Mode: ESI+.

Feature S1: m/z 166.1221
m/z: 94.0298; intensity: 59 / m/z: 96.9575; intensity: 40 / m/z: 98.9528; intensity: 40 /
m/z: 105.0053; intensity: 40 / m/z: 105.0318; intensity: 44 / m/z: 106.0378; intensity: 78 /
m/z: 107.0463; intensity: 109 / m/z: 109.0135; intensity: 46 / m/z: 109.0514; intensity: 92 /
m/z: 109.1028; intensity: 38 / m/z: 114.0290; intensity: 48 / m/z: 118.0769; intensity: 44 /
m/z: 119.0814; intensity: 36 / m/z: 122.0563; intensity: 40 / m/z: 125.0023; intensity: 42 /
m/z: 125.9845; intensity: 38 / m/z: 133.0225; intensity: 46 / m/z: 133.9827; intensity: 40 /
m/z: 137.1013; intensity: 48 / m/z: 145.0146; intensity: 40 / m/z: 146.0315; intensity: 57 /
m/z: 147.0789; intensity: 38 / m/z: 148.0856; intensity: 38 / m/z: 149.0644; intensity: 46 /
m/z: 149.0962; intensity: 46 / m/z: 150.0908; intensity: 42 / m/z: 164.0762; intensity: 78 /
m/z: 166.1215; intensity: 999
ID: Best ion formula, uncertain: C10H16NO+. Observed at 2.5 min.

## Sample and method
Organism or sample type: Homo sapiens
MS platform: maXis
Study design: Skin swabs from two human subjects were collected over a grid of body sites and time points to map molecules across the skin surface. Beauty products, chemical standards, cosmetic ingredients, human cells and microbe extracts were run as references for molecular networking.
Material: skin swab
Study: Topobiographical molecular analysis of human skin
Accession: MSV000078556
